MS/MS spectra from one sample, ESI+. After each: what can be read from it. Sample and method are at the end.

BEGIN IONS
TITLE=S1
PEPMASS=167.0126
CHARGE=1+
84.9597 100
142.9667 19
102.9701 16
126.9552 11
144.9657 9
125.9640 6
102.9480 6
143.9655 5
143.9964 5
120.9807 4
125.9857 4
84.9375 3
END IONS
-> Likely inorganic or metal-containing ion. Confidence 0.80. Eluted at 319 s.

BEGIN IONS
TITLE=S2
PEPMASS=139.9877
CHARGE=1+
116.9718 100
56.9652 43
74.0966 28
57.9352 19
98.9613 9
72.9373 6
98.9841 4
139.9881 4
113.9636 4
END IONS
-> Likely inorganic or metal-containing ion. Confidence 0.80. Eluted at 313 s.

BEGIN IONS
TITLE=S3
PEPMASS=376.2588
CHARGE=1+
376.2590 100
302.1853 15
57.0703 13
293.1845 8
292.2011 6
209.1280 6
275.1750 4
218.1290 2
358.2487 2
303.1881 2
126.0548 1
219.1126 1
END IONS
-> Likely CC(C)(C)C(=O)Nc1cc(NC(=O)C(C)(C)C)cc(NC(=O)C(C)(C)C)c1 (C21H33N3O3, [M+H]+). Confidence 0.74. Eluted at 318 s.
Chance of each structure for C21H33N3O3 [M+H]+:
  CC(C)(C)C(=O)Nc1cc(NC(=O)C(C)(C)C)cc(NC(=O)C(C)(C)C)c1: 74%
  something else: 26%
Peaks:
  376.2590 precursor
  358.2487 C21H32N3O2+ (H2O lost)
  302.1853 C17H24N3O2+ (C4H10O lost)
  292.2011 C16H26N3O2+ (piece *Nc1cc(NC(=O)C(C)(C)C)cc(NC(=O)C(C)(C)C)c1)
  275.1750 C16H23N2O2+ (piece *c1cc(NC(=O)C(C)(C)C)cc(NC(=O)C(C)(C)C)c1)
  219.1126 C12H15N2O2+ (C9H19NO lost)
  218.1290 C12H16N3O+ (C9H18O2 lost)
  209.1280 C11H17N2O2+ (C10H17NO lost)
  126.0548 C6H8NO2+
  57.0703 C4H9+ (piece *C(C)(C)C)

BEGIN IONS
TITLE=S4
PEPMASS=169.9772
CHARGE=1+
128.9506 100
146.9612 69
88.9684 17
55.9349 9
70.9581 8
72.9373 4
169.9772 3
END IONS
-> Likely inorganic or metal-containing ion. Confidence 0.80. Eluted at 291 s.

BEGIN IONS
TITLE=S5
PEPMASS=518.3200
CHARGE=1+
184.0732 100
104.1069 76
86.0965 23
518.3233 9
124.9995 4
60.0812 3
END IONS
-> Not annotated. Eluted at 298 s.

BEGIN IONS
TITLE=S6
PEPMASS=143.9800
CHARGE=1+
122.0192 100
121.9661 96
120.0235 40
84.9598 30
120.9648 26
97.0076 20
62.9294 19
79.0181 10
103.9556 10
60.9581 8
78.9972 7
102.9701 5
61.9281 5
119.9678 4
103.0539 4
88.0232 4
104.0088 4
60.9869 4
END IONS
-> Likely inorganic or metal-containing ion. Confidence 0.80. Eluted at 293 s.

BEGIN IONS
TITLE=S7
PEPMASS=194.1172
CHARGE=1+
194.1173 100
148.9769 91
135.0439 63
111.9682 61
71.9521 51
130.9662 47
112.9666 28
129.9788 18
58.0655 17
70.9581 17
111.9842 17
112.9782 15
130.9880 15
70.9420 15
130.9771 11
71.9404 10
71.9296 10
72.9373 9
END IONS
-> Composition C11H16NO2+; not identified further. Much of the strong signal is not assigned to this ion. Eluted at 325 s.

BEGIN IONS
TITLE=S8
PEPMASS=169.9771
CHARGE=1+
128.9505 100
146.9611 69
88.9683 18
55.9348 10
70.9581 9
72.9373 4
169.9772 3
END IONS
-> Likely inorganic or metal-containing ion. Confidence 0.80. Eluted at 322 s.

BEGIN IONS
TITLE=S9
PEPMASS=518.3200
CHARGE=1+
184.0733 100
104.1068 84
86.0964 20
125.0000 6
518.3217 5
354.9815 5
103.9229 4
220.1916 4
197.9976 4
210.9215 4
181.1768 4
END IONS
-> No annotation. Eluted at 341 s.

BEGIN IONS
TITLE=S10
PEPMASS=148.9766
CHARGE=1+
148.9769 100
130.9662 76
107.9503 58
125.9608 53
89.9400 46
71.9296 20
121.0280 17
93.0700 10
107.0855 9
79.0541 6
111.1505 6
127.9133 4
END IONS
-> Likely inorganic or metal-containing ion. Confidence 0.80. Eluted at 324 s.

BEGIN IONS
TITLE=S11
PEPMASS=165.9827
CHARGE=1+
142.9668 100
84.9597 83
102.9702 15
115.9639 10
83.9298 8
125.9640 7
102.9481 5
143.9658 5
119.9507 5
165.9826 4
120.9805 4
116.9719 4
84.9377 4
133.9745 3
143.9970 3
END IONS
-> Likely inorganic or metal-containing ion. Confidence 0.80. Eluted at 294 s.

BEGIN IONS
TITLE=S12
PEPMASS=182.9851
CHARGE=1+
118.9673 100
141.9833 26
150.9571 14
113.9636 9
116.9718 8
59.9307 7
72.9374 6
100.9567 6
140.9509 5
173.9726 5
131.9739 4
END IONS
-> Likely inorganic or metal-containing ion. Confidence 0.80. Eluted at 290 s.

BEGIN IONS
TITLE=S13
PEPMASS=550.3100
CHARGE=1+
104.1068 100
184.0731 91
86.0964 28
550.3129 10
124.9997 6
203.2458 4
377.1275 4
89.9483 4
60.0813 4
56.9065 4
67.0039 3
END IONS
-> No confident match or formula. Eluted at 290 s.

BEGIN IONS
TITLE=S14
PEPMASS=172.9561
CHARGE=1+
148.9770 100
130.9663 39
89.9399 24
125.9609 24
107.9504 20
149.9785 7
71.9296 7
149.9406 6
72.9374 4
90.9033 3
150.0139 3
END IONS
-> Likely inorganic or metal-containing ion. Confidence 0.80. Eluted at 337 s.

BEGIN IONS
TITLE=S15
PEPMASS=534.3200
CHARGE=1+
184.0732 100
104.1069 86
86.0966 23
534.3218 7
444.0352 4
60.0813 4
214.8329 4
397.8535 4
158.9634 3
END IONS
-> Likely the lipid PC 18:2 (C26H48NO8P, [M+H]+). Confidence 0.88. Eluted at 302 s.
Peaks:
  534.3218 precursor
  184.0732 C5H15NO4P+
  104.1069 C5H14NO+
  86.0966 C5H12N+
  60.0813 C3H10N+

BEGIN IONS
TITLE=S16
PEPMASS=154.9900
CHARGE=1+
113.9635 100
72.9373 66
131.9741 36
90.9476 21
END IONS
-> Likely inorganic or metal-containing ion. Confidence 0.80. Eluted at 316 s.

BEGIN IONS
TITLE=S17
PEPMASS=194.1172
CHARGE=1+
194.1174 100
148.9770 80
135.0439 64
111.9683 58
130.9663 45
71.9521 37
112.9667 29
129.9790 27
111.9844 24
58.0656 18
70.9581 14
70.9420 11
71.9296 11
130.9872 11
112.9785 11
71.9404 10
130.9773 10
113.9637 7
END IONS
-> Composition C11H16NO2+; not identified further. Much of the strong signal is not assigned to this ion. Eluted at 295 s.

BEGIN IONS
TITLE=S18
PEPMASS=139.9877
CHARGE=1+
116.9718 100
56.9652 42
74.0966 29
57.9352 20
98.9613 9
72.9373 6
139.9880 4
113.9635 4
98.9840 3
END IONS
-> Likely inorganic or metal-containing ion. Confidence 0.80. Eluted at 344 s.

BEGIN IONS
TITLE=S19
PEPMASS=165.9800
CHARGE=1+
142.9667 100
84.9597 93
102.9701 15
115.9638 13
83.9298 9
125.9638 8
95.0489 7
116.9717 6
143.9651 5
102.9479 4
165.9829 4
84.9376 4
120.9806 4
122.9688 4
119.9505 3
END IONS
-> Likely inorganic or metal-containing ion. Confidence 0.80. Eluted at 329 s.

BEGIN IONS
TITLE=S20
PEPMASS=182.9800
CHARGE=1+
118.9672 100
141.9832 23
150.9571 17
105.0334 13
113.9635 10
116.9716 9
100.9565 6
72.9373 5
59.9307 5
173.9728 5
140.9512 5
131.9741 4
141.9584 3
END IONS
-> Likely inorganic or metal-containing ion. Confidence 0.80. Eluted at 320 s.

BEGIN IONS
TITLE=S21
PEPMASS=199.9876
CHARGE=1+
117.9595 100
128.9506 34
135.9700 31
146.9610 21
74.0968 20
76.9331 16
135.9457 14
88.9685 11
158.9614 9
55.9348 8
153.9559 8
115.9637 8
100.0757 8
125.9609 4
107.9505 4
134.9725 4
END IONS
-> Likely inorganic or metal-containing ion. Confidence 0.80. Eluted at 312 s.

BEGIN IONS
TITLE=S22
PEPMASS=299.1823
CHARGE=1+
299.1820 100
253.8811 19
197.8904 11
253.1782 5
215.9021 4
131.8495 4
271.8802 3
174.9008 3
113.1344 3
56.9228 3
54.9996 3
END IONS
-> Likely inorganic or metal-containing ion. This scan alone may not settle the call. Confidence 0.78. Eluted at 338 s.

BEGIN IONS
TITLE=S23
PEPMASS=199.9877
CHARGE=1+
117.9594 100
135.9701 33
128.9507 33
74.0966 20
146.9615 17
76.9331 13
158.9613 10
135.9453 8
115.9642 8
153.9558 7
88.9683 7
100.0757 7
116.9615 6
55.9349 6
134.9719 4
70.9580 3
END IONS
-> Likely inorganic or metal-containing ion. Confidence 0.80. Eluted at 343 s.

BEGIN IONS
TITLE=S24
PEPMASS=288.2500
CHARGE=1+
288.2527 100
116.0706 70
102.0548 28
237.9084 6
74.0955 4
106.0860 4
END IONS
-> No confident match or formula. Eluted at 307 s.

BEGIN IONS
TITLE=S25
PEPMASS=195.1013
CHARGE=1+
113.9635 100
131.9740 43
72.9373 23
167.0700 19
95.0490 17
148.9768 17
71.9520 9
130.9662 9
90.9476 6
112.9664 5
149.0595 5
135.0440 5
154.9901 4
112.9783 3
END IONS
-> Ion C11H15O3+, likely [M+H]+ of C11H14O3; structure open. Much of the strong signal is not assigned to this ion. Eluted at 330 s.

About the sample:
Species: Mus musculus
Mass spectrometer: Q Exactive
Sex: female
Method: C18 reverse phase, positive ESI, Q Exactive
Extract: methanol-water (1:1)
Material: uterine cervix
Data set: ABX 3D Mouse Plates 17-21
Repository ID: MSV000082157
